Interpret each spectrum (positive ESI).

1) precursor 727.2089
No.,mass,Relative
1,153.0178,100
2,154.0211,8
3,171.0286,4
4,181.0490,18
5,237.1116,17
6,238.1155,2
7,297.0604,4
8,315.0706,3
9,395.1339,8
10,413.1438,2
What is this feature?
Best ion formula, uncertain: C32H39O19+. (p = 0.57). Eluted at 261 s.
Fragment ions: 153.0178 C7H5O4+; 181.0490 C9H9O4+; 237.1116 C13H17O4+; 395.1339 C19H23O9+

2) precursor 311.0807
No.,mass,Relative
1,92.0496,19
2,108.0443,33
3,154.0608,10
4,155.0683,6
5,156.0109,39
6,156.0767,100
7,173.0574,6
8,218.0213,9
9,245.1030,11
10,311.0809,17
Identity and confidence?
Likely Sulfadimethoxine, COc1cc(NS(=O)(=O)c2ccc(N)cc2)nc(OC)n1 (C12H14N4O4S, [M+H]+). Class: Benzene and substituted derivatives. (p = 0.79). Eluted at 262 s.
Ranked candidates for C12H14N4O4S [M+H]+: Sulfadimethoxine, COc1cc(NS(=O)(=O)c2ccc(N)cc2)nc(OC)n1 (79%); sulphamoprine, COc1cc(OC)nc(NS(=O)(=O)c2ccc(N)cc2)n1 (9%); Sulfadoxine, COc1ncnc(NS(=O)(=O)c2ccc(N)cc2)c1OC (5%); none of these (7%)
Fragment ions: 92.0496 C6H6N+ (*c1ccc(N)cc1); 108.0443 C6H6NO+; 154.0608 C6H8N3O2+ (*Nc1cc(OC)nc(OC)n1); 156.0109 C6H6NO2S+ (*S(=O)(=O)c1ccc(N)cc1); 156.0767 C6H10N3O2+ (*Nc1cc(OC)nc(OC)n1); 218.0213 C6H8N3O4S+ (*S(=O)(=O)Nc1cc(OC)nc(OC)n1); 245.1030 C12H13N4O2+ (H2O2S lost); 311.0809 C12H15N4O4S+ precursor

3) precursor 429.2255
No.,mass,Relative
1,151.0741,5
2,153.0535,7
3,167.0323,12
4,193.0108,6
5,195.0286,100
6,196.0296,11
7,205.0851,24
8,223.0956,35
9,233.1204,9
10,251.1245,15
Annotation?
Formula candidates: C23H34NaO6+ (94% of fragment height). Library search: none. Eluted at 456 s.

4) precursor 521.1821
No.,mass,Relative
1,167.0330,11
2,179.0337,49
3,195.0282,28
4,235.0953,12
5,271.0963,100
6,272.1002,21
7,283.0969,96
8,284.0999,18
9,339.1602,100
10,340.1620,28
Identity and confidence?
Best ion formula, uncertain: C29H29O9+. (p = 0.76). Eluted at 457 s.
Fragment ions: 167.0330 C8H7O4+; 179.0337 C9H7O4+; 195.0282 C9H7O5+; 235.0953 C13H15O4+; 271.0963 C16H15O4+; 283.0969 C17H15O4+; 339.1602 C21H23O4+

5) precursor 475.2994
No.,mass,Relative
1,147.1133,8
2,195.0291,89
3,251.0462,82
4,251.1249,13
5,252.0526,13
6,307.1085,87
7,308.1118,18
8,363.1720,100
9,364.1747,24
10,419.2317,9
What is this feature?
C28H44O4P+; most likely C28H43O4P as [M+H]+. No structure assigned. Class: Organic phosphoric acids and derivatives. (p = 0.81). Eluted at 496 s.
Ranked candidates for C28H43O4P [M+H]+: bis(2,4-ditert-butylphenyl) hydrogen phosphate, CC(C)(C)c1ccc(OP(=O)(O)Oc2ccc(C(C)(C)C)cc2C(C)(C)C)c(C(C)(C)C)c1 (44%); CC(C)(C)CC(C)(C)c1ccc(OP(=O)(O)Oc2ccc(C(C)(C)CC(C)(C)C)cc2)cc1 (9%); bis(3,5-ditert-butylphenyl) hydrogen phosphate, CC(C)(C)c1cc(OP(=O)(O)Oc2cc(C(C)(C)C)cc(C(C)(C)C)c2)cc(C(C)(C)C)c1 (5%); CC(C)(C)CC(C)(C)c1ccccc1OP(=O)(O)Oc1ccccc1C(C)(C)CC(C)(C)C (3%); none of these (39%)
Fragment ions: 251.0462 C12H12O4P+; 252.0526 C12H13O4P+•; 307.1085 C16H20O4P+; 363.1720 C20H28O4P+; 419.2317 C24H36O4P+ (C4H8 lost)

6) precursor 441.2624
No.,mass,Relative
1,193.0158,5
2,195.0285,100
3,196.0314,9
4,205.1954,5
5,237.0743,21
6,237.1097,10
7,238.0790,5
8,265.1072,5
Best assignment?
C27H37O5+; most likely C27H36O5 as [M+H]+. No structure assigned. (p = 0.89). Eluted at 494 s.
Ranked candidates: CC(C)CC1c2c(O)c(C=O)c(O)c(C=O)c2OC23CCC1(C)C2C1C(CC3C)C1(C)C as [M+H]+ (17%); CCCC1c2c(O)c(C=O)c(O)c(C=O)c2OC2(C)CCC3C(C=C(C)CCC12)C3(C)C as [M+H]+ (16%); CC(C)CC(c1c(O)c(C=O)c(O)c(C=O)c1O)C1CCC(C)(O)C2C1CCC1C2C1(C)C as [M+H-H2O]+ (6%); C=C1CCC2C(C3C1CCC3(C)Cc1c(O)c(C=O)c(O)c(C(=O)CCC)c1O)C2(C)C as [M+H]+ (3%); none of these (58%)
Fragment ions: 195.0285 C9H7O5+; 205.1954 C15H25+; 237.0743 C12H13O5+; 265.1072 C14H17O5+

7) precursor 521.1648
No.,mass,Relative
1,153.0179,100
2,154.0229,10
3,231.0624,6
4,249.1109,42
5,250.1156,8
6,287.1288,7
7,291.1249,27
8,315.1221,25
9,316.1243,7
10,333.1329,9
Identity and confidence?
Best ion formula, uncertain: C25H29O12+. (p = 0.90). Eluted at 278 s.
Fragment ions: 153.0179 C7H5O4+; 249.1109 C14H17O4+; 287.1288 C17H19O4+; 315.1221 C18H19O5+; 333.1329 C18H21O6+

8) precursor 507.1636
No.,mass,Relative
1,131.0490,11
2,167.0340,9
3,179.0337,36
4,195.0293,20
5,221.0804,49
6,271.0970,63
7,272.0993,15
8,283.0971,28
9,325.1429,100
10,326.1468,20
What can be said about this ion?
Formula candidates: C26H28NaO9+ (98% of fragment height). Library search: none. Eluted at 443 s.

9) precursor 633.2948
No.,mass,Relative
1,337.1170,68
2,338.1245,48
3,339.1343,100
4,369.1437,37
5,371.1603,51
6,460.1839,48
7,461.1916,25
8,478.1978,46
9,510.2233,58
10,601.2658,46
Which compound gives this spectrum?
[M+H]+ of C34H40N4O8; best candidate, uncertain: C=CC1=C(C)C(Cc2[nH]c(C3c4[nH]c(CC5NC(=O)C(C)=C5CCO)c(C)c4C(=O)C3C(=O)OC)c(CCC(=O)O)c2C)NC1=O. Class: Tetrapyrroles and derivatives. (p = 0.64). Eluted at 284 s.
Ranked candidates for C34H40N4O8 [M+H]+: C=CC1=C(C)C(Cc2[nH]c(C3c4[nH]c(CC5NC(=O)C(C)=C5CCO)c(C)c4C(=O)C3C(=O)OC)c(CCC(=O)O)c2C)NC1=O (64%); none of these (36%)
Fragment ions: 337.1170 C19H17N2O4+; 338.1245 C16H20NO7+; 339.1343 C19H19N2O4+; 369.1437 C20H21N2O5+; 371.1603 C20H23N2O5+; 460.1839 C26H26N3O5+; 601.2658 C33H37N4O7+ (CH4O lost)

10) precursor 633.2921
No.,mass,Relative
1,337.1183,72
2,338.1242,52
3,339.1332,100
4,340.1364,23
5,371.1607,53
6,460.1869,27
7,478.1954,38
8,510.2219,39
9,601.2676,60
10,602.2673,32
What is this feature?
[M+H]+ of C34H40N4O8; best candidate, uncertain: C=CC1=C(C)C(Cc2[nH]c(C3c4[nH]c(CC5NC(=O)C(C)=C5CCO)c(C)c4C(=O)C3C(=O)OC)c(CCC(=O)O)c2C)NC1=O. (p = 0.65). Eluted at 287 s.
Ranked candidates for C34H40N4O8 [M+H]+: C=CC1=C(C)C(Cc2[nH]c(C3c4[nH]c(CC5NC(=O)C(C)=C5CCO)c(C)c4C(=O)C3C(=O)OC)c(CCC(=O)O)c2C)NC1=O (65%); none of these (35%)
Fragment ions: 337.1183 C19H17N2O4+; 338.1242 C16H20NO7+; 339.1332 C19H19N2O4+; 478.1954 C26H28N3O6+; 510.2219 C27H32N3O7+; 601.2676 C33H37N4O7+ (CH4O lost)

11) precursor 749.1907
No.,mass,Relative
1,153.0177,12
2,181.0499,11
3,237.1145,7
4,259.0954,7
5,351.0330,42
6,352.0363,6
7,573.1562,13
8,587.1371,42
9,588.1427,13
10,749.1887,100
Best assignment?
Best ion formula, uncertain: C32H38NaO19+. (p = 0.59). Eluted at 262 s.
Fragment ions: 153.0177 C7H5O4+; 181.0499 C9H9O4+; 573.1562 C26H30NaO13+; 749.1887 C32H38NaO19+ precursor

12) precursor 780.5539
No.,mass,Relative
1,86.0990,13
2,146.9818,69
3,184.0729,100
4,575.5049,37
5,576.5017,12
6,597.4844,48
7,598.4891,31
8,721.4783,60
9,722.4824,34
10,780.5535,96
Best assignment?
Best ion formula, uncertain: C42H80NNaO8P+. Class: Glycerophospholipids. (p = 0.62). Eluted at 526 s.
Fragment ions: 146.9818 C2H5NaO4P+; 598.4891 C33H70NNaO4P+; 721.4783 C39H71NaO8P+ (C3H9N lost); 722.4824 C39H72NaO8P+•; 780.5535 C42H80NNaO8P+ precursor

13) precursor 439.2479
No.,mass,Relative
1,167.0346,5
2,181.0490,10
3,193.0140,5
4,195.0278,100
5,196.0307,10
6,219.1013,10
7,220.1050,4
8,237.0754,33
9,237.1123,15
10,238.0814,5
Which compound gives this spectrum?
Best ion formula, uncertain: C27H35O5+. (p = 0.85). Eluted at 458 s.
Fragment ions: 167.0346 C8H7O4+; 181.0490 C9H9O4+; 193.0140 C9H5O5+; 195.0278 C9H7O5+; 219.1013 C13H15O3+; 237.0754 C12H13O5+; 237.1123 C13H17O4+

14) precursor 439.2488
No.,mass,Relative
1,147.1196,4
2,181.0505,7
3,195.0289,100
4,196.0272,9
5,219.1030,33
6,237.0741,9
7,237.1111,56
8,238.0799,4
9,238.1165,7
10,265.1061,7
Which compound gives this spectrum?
Best ion formula, uncertain: C27H35O5+. (p = 0.85). Eluted at 463 s.
Fragment ions: 195.0289 C9H7O5+; 237.0741 C12H13O5+; 237.1111 C13H17O4+; 265.1061 C14H17O5+

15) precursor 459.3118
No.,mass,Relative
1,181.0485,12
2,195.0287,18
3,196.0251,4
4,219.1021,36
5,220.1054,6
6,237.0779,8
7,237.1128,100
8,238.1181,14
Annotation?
Best ion formula, uncertain: C28H43O5+. (p = 0.82). Eluted at 466 s.
Fragment ions: 181.0485 C9H9O4+; 195.0287 C9H7O5+; 219.1021 C13H15O3+; 237.1128 C13H17O4+

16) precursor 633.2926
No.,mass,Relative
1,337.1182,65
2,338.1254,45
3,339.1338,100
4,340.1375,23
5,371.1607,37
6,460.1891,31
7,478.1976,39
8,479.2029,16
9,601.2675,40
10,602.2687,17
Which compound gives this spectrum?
[M+H]+ of C34H40N4O8; best candidate, uncertain: C=CC1=C(C)C(Cc2[nH]c(C3c4[nH]c(CC5NC(=O)C(C)=C5CCO)c(C)c4C(=O)C3C(=O)OC)c(CCC(=O)O)c2C)NC1=O. Class: Tetrapyrroles and derivatives. (p = 0.67). Eluted at 290 s.
Ranked candidates for C34H40N4O8 [M+H]+: C=CC1=C(C)C(Cc2[nH]c(C3c4[nH]c(CC5NC(=O)C(C)=C5CCO)c(C)c4C(=O)C3C(=O)OC)c(CCC(=O)O)c2C)NC1=O (67%); none of these (33%)
Fragment ions: 337.1182 C19H17N2O4+; 338.1254 C19H18N2O4+•; 339.1338 C19H19N2O4+; 460.1891 C31H26NO3+; 601.2675 C33H37N4O7+ (CH4O lost)

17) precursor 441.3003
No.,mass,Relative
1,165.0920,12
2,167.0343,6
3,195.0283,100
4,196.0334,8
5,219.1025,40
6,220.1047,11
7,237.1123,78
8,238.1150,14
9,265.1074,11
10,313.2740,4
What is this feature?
Best ion formula, uncertain: C28H41O4+. Another ion of the same compound would help confirm this. Much of the strong signal is not assigned to this ion. Eluted at 470 s.

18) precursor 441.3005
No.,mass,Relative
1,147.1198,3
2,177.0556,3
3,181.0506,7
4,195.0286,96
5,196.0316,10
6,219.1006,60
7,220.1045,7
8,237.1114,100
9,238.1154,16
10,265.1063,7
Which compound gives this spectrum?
Best ion formula, uncertain: C28H41O4+. Another ion of the same compound would help confirm this. (p = 0.81). Eluted at 465 s.
Fragment ions: 219.1006 C13H15O3+; 237.1114 C13H17O4+

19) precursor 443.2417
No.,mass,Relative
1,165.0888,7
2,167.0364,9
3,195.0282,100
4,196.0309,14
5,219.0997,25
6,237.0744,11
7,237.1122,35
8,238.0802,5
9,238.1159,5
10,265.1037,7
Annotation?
C26H35O6+; most likely C26H34O6 as [M+H]+. No structure assigned. (p = 0.76). Eluted at 473 s.
Ranked candidates for C26H34O6 [M+H]+: CC(C)CC(c1c(O)c(C=O)c(O)c(C=O)c1O)C1(C)CC2C(=O)CC3C(C2C1)C3(C)C (in silico) (17%); none of these (83%)
Fragment ions: 195.0282 C9H7O5+; 219.0997 C13H15O3+; 237.0744 C12H13O5+; 237.1122 C13H17O4+

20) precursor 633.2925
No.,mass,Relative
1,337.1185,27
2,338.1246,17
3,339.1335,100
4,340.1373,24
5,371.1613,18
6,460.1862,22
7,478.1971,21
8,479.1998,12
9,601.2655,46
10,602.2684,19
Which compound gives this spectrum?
[M+H]+ of C34H40N4O8; best candidate, uncertain: C=CC1=C(C)C(Cc2[nH]c(C3c4[nH]c(CC5NC(=O)C(C)=C5CCO)c(C)c4C(=O)C3C(=O)OC)c(CCC(=O)O)c2C)NC1=O. Class: Tetrapyrroles and derivatives. (p = 0.65). Eluted at 292 s.
Ranked candidates for C34H40N4O8 [M+H]+: C=CC1=C(C)C(Cc2[nH]c(C3c4[nH]c(CC5NC(=O)C(C)=C5CCO)c(C)c4C(=O)C3C(=O)OC)c(CCC(=O)O)c2C)NC1=O (65%); none of these (35%)
Fragment ions: 337.1185 C19H17N2O4+; 339.1335 C19H19N2O4+; 601.2655 C33H37N4O7+ (CH4O lost)

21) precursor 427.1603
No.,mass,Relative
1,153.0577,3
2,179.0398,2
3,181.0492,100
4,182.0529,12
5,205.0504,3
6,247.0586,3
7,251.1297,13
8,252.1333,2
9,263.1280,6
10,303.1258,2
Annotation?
Formula candidates: C21H23N4O6+ (97% of fragment height). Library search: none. Eluted at 271 s.

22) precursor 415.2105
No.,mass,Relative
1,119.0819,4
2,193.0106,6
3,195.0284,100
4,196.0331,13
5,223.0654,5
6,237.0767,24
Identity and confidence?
C24H31O6+; most likely C24H30O6 as [M+H]+. No structure assigned. Class: Prenol lipids. (p = 0.74). Eluted at 363 s.
Ranked candidates for C24H30O6 [M+H]+: CC(=O)Oc1c(OCC=C(C)CCC=C(C)C)c2c(OC(C)C)cccc2oc1=O (12%); CC(=O)Oc1c(OC(C)C)c2ccc(OCC=C(C)CCC=C(C)C)cc2oc1=O (5%); CC(=O)Oc1c(OCC=C(C)CCC=C(C)C)c2cccc(OC(C)C)c2oc1=O (5%); CC(=O)Oc1c(OCC=C(C)CCC=C(C)C)c2ccc(OC(C)C)cc2oc1=O (5%); none of these (73%)
Fragment ions: 195.0284 C9H7O5+; 237.0767 C12H13O5+

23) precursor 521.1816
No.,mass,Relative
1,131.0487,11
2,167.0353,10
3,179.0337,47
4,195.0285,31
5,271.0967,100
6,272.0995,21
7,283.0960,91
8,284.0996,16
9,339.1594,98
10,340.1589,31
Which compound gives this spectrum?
Best ion formula, uncertain: C29H29O9+. (p = 0.76). Eluted at 456 s.
Fragment ions: 131.0487 C9H7O+; 179.0337 C9H7O4+; 195.0285 C9H7O5+; 271.0967 C16H15O4+; 283.0960 C17H15O4+; 339.1594 C21H23O4+

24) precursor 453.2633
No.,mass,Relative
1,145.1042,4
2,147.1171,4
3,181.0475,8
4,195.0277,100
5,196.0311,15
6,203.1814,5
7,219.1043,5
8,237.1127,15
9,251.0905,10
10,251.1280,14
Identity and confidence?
Best ion formula, uncertain: C28H37O5+. (p = 0.88). Eluted at 482 s.
Fragment ions: 195.0277 C9H7O5+; 237.1127 C13H17O4+; 251.0905 C13H15O5+; 251.1280 C14H19O4+

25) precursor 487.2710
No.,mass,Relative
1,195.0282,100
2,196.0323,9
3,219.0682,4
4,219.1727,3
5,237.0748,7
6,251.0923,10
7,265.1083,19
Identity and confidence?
Best ion formula, uncertain: C28H39O7+. (p = 0.51). Eluted at 438 s.
Ranked candidates for C28H38O7 [M+H]+: Macrocarpal N, CC(=O)CCC1C(C2C(=O)CCC2(C)C(CC(C)C)c2c(O)c(C=O)c(O)c(C=O)c2O)C1(C)C (15%); CC(=O)CCC1C(C2CC(C)(C(CC(C)C)c3c(O)c(C=O)c(O)c(C=O)c3O)CC2=O)C1(C)C (3%); none of these (82%)
Fragment ions: 195.0282 C9H7O5+; 237.0748 C12H13O5+; 251.0923 C13H15O5+; 265.1083 C14H17O5+

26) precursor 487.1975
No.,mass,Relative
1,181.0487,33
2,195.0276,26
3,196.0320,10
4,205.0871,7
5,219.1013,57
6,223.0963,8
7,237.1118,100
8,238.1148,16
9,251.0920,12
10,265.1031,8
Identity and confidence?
Best ion formula, uncertain: C26H31O9+. (p = 0.73). Eluted at 454 s.
Fragment ions: 181.0487 C9H9O4+; 195.0276 C9H7O5+; 219.1013 C13H15O3+; 223.0963 C12H15O4+; 237.1118 C13H17O4+; 251.0920 C13H15O5+

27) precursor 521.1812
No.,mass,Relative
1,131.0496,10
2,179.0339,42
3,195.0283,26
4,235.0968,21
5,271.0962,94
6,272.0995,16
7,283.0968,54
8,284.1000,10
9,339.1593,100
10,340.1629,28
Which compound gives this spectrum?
Best ion formula, uncertain: C29H29O9+. (p = 0.76). Eluted at 461 s.
Fragment ions: 131.0496 C9H7O+; 179.0339 C9H7O4+; 195.0283 C9H7O5+; 235.0968 C13H15O4+; 271.0962 C16H15O4+; 283.0968 C17H15O4+; 339.1593 C21H23O4+

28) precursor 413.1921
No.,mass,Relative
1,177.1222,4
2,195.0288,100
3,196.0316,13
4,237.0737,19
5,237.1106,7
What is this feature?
Best ion formula, uncertain: C24H29O6+. (p = 0.51). Eluted at 426 s.
Fragment ions: 195.0288 C9H7O5+; 237.0737 C12H13O5+; 237.1106 C13H17O4+

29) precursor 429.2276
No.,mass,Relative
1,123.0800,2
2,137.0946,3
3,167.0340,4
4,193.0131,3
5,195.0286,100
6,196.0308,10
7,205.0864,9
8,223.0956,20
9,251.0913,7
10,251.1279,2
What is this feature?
Formula candidates: C25H33O6+ (95% of fragment height). The first would be C25H32O6 as [M+H]+. Assuming C25H33O6+: main product ions: 251.0913 C13H15O5+, 223.0956 C12H15O4+, 205.0864 C12H13O3+, 195.0286 C9H7O5+. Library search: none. Eluted at 449 s.

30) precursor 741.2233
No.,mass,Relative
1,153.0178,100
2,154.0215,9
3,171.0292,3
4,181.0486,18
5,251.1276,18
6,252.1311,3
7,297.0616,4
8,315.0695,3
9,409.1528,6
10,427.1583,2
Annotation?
Best ion formula, uncertain: C33H41O19+. (p = 0.73). Eluted at 277 s.
Fragment ions: 153.0178 C7H5O4+; 181.0486 C9H9O4+; 251.1276 C14H19O4+; 409.1528 C13H29O14+

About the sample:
Source given for the study: food metagenome
Acquired on: maXis
Preparation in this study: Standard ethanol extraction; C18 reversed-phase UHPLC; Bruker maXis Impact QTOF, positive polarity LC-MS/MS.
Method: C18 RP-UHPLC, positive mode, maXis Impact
Material: lemon guava
Extract: ethanol
Study: GFOP - Food - Plate20 fruit/veg
Keywords: Global FoodOmics, GFOP, food, fruit, vegetable, metabolome
